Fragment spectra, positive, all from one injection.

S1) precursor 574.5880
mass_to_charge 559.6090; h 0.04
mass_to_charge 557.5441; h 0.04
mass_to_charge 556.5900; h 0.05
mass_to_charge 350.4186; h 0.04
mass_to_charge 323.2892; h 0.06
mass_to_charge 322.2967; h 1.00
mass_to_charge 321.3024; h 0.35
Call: Ion formula probably C37H77NNaO+. Another ion of the same compound would help confirm this. RT 68.2 min.

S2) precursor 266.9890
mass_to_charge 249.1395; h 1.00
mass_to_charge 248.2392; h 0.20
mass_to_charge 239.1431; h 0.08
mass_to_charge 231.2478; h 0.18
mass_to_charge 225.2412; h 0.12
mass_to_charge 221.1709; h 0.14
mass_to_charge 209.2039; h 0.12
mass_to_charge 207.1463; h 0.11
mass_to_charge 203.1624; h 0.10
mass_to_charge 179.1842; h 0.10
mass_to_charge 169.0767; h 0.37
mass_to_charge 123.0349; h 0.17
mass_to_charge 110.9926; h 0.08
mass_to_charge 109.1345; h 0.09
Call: Likely inorganic or metal-containing ion. This scan alone may not settle the call. RT 67.7 min.

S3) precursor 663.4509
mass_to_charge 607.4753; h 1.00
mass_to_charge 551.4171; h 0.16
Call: The ion is C42H64O4P+. This scan alone may not settle the call. RT 68.6 min.

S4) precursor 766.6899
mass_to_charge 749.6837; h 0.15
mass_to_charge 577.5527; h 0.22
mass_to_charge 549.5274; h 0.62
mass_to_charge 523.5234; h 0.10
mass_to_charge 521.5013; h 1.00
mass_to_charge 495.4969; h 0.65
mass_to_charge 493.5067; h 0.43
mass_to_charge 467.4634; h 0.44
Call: The ion is C47H92NO6+. This scan alone may not settle the call. RT 68.6 min.

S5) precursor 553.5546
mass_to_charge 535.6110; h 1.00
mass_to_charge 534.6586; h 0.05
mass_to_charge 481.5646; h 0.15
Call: Likely inorganic or metal-containing ion. RT 67.5 min.

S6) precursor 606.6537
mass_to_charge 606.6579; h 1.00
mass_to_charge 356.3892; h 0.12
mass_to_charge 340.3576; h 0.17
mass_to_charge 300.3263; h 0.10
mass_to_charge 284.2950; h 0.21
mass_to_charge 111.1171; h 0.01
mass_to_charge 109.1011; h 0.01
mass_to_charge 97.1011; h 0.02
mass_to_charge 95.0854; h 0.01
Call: Tentative formulas, best first: C41H84NO+ (84% of fragment height). Under C41H84NO+: fragments: 356.3892 C23H50NO+, 340.3576 C22H46NO+, 300.3263 C19H42NO+, 284.2950 C18H38NO+, 111.1171 C8H15+, 109.1011 C8H13+, 97.1011 C7H13+, 95.0854 C7H11+. RT 69.0 min.

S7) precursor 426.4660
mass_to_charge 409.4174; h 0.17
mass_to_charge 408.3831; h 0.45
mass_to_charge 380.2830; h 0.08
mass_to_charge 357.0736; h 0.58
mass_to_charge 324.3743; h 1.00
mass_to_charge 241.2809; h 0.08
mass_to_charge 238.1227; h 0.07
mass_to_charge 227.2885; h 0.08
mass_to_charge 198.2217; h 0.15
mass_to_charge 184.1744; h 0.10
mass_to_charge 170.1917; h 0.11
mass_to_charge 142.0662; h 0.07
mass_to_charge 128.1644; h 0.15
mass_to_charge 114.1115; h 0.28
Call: Ion formula probably C28H60NO+. Much of the strong signal is not assigned to this ion. RT 68.2 min.

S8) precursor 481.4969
mass_to_charge 481.4983; h 1.00; annotation precursor
mass_to_charge 167.1430; h 0.24; annotation C11H19O+
mass_to_charge 163.1482; h 0.30; annotation C12H19+
mass_to_charge 153.1274; h 0.32; annotation C10H17O+
mass_to_charge 149.1324; h 0.34; annotation C11H17+
mass_to_charge 139.1118; h 0.41; annotation C9H15O+
mass_to_charge 135.1169; h 0.37; annotation C10H15+
mass_to_charge 125.0961; h 0.31; annotation C8H13O+
mass_to_charge 121.1011; h 0.30; annotation C9H13+
mass_to_charge 117.0909; h 0.27; annotation C6H13O2+
mass_to_charge 109.1010; h 0.33; annotation C8H13+
mass_to_charge 103.0751; h 0.63; annotation C5H11O2+
mass_to_charge 97.1010; h 0.47; annotation C7H13+
mass_to_charge 95.0852; h 0.39; annotation C7H11+
Call: Tentatively Methyl hentriacontanoate, CCCCCCCCCCCCCCCCCCCCCCCCCCCCCCC(=O)OC or a related isomer (C32H64O2, [M+H]+). RT 67.6 min.
Candidates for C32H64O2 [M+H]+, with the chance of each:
21% Methyl hentriacontanoate, CCCCCCCCCCCCCCCCCCCCCCCCCCCCCCC(=O)OC
5% ethyl triacontanoate, CCCCCCCCCCCCCCCCCCCCCCCCCCCCCC(=O)OCC
4% hexyl hexacosanoate, CCCCCCCCCCCCCCCCCCCCCCCCCC(=O)OCCCCCC
70% something else

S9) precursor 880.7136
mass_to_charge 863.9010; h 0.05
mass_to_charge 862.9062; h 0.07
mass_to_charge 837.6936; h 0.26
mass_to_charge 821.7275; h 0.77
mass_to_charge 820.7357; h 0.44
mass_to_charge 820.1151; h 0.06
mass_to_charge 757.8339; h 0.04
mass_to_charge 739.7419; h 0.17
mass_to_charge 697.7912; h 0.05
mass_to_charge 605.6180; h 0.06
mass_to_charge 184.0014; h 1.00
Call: Tentatively the lipid PC O-42:1 (C50H100NO7P, [M+Na]+). Another ion of the same compound would help confirm this. RT 67.9 min.

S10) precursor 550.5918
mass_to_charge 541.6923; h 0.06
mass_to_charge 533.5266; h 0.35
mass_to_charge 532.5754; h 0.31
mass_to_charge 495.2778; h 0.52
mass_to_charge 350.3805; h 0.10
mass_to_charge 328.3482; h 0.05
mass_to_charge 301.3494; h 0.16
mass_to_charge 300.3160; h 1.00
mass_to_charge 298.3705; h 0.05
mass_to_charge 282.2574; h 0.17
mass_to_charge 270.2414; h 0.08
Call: The ion is C37H76NO+. This scan alone may not settle the call. RT 69.2 min.

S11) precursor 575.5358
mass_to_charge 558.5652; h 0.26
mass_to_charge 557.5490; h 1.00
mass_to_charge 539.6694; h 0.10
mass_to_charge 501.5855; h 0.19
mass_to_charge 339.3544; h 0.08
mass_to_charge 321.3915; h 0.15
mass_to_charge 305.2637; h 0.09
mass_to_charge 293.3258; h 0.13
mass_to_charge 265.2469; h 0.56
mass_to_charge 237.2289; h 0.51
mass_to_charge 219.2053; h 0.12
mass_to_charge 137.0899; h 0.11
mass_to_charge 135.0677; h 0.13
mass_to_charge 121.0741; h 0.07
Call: Ion formula probably C36H72NaO3+. Another ion of the same compound would help confirm this. RT 67.6 min.

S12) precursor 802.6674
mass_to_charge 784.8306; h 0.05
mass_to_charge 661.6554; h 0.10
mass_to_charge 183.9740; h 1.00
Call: Ion formula probably C46H93NO7P+. This scan alone may not settle the call. Much of the strong signal is not assigned to this ion. RT 67.9 min.

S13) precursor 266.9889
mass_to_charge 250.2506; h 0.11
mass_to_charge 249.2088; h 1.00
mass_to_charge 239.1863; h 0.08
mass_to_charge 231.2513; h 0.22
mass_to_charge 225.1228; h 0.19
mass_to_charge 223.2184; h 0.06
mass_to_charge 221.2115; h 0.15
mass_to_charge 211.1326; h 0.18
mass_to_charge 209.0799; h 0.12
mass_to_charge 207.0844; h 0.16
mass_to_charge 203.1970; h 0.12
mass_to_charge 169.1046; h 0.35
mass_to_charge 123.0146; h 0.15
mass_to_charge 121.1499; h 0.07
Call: Likely inorganic or metal-containing ion. This scan alone may not settle the call. RT 68.7 min.

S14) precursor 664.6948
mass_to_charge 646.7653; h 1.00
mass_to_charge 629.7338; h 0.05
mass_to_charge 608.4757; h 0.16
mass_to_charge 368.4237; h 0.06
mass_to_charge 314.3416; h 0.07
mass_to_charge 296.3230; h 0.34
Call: The ion is C44H90NO2+. This scan alone may not settle the call. Much of the strong signal is not assigned to this ion. RT 68.3 min.

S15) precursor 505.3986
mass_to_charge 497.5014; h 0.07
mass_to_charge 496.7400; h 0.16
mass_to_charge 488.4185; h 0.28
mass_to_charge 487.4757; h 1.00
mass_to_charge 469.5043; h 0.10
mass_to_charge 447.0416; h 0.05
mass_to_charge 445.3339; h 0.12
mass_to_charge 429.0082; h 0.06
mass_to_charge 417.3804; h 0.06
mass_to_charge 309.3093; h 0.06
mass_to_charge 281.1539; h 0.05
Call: Ion formula probably C30H53N2O4+. This scan alone may not settle the call. RT 67.9 min.

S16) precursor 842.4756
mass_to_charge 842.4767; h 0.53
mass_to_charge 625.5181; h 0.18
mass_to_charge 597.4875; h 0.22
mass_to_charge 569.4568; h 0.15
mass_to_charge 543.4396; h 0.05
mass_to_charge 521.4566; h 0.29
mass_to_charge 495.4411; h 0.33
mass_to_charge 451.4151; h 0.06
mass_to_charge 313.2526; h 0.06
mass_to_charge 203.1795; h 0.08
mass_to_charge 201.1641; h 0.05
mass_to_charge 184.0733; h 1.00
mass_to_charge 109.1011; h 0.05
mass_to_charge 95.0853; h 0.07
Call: Small ions: 109.1011 C8H13+, 95.0853 C7H11+. RT 68.6 min.

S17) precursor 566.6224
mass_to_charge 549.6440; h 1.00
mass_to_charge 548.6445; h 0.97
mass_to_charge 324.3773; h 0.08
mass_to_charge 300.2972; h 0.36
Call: The ion is C38H80NO+. This scan alone may not settle the call. RT 69.0 min.

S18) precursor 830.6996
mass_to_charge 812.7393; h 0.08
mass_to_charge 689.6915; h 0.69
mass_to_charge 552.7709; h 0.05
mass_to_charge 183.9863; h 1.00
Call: Ion formula probably C48H97NO7P+. Another ion of the same compound would help confirm this. RT 68.0 min.

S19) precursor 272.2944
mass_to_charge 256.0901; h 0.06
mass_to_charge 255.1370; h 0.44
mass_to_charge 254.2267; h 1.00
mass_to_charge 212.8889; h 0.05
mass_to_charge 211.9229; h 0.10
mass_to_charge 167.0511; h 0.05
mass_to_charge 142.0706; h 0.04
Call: Ion formula probably C17H38NO+. This scan alone may not settle the call. RT 68.8 min.

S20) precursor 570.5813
mass_to_charge 563.2169; h 0.12
mass_to_charge 562.2584; h 0.15
mass_to_charge 554.5743; h 0.05
mass_to_charge 553.5549; h 1.00; annotation C36H73O3+ loss of NH3
mass_to_charge 552.6650; h 0.28
mass_to_charge 552.0029; h 0.07
mass_to_charge 542.7817; h 0.05
mass_to_charge 535.6659; h 0.07
mass_to_charge 512.4858; h 0.08
mass_to_charge 511.3203; h 0.07
mass_to_charge 510.5204; h 0.06
mass_to_charge 430.3660; h 0.07
mass_to_charge 371.3072; h 0.09
mass_to_charge 265.2098; h 0.05
Call: Ion formula probably C36H76NO3+. RT 67.6 min.

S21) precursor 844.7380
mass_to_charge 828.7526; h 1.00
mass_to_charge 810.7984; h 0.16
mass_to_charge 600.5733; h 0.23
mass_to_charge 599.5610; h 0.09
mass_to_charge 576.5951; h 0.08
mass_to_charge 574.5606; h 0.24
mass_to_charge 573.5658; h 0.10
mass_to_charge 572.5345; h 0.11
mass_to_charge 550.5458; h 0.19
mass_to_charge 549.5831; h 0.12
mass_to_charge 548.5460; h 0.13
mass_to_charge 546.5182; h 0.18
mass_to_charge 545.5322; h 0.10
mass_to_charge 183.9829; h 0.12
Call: Ion formula probably C53H98NO6+. Much of the strong signal is not assigned to this ion. RT 69.2 min.

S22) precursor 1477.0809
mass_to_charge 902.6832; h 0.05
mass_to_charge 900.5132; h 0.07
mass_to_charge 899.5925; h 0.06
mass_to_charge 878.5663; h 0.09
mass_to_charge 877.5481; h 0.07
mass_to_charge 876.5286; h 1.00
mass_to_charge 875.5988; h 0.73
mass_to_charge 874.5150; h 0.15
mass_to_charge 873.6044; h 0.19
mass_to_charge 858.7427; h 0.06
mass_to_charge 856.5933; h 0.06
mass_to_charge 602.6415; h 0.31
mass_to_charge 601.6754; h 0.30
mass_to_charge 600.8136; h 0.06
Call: Ion formula probably C81H154NO17P2+. What was isolated is the M+2 isotope of that ion. RT 67.7 min.

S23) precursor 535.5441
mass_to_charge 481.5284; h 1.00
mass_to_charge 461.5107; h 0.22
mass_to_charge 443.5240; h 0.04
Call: Likely inorganic or metal-containing ion. This scan alone may not settle the call. RT 67.5 min.

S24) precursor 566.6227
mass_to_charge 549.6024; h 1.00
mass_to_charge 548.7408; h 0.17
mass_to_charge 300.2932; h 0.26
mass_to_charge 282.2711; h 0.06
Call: Ion formula probably C38H80NO+. This scan alone may not settle the call. RT 67.5 min.

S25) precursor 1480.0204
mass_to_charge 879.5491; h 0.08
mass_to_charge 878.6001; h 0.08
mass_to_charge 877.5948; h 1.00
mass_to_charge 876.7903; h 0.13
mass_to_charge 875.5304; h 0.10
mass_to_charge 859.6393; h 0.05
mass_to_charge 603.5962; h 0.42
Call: Ion formula probably C81H150NaO17P2+. This scan alone may not settle the call. Much of the strong signal is not assigned to this ion. RT 67.6 min.

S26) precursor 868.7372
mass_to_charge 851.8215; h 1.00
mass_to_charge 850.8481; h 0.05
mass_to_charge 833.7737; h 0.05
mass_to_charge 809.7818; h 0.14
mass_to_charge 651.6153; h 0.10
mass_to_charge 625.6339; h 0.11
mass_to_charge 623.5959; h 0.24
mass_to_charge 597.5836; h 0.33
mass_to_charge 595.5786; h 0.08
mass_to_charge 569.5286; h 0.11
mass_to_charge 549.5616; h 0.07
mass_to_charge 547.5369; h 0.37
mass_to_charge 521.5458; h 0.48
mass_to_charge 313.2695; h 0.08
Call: Ion formula probably C55H98NO6+. RT 68.8 min.

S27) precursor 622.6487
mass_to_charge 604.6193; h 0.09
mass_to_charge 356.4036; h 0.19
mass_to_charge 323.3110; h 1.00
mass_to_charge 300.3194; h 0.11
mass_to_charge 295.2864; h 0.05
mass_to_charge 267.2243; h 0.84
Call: Ion formula probably C41H84NO2+. This scan alone may not settle the call. Much of the strong signal is not assigned to this ion. RT 67.8 min.

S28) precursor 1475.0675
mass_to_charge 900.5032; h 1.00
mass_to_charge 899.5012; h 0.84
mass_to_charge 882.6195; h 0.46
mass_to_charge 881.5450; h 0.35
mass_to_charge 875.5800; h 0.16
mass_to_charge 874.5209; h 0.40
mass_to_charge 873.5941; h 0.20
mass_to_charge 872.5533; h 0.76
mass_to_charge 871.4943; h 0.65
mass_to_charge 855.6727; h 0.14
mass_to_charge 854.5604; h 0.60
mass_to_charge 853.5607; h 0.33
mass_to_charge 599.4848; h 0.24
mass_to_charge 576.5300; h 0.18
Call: Ion formula probably C81H154NO17P2+. Much of the strong signal is not assigned to this ion. RT 67.8 min.

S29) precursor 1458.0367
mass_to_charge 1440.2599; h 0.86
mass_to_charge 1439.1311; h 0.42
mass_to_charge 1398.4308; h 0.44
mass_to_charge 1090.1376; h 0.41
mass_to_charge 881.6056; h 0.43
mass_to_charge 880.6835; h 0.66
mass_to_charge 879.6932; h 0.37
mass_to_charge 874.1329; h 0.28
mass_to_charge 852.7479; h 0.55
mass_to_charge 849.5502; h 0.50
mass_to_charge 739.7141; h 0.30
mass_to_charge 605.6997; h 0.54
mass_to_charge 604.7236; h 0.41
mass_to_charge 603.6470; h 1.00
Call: Ion formula probably C81H151O17P2+. Another ion of the same compound would help confirm this. Much of the strong signal is not assigned to this ion. RT 67.8 min.

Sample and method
Organism or sample type: Homo sapiens
Instrument: LTQ Orbitrap Velos
Preparation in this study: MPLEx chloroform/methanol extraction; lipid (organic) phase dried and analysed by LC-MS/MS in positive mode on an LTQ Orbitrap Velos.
Sample metadata: treatment: MERS-CoV delta4b mutant infection; method: lipidomics, positive mode; time: 12 hours; material: Calu-3 2B4 cells
Data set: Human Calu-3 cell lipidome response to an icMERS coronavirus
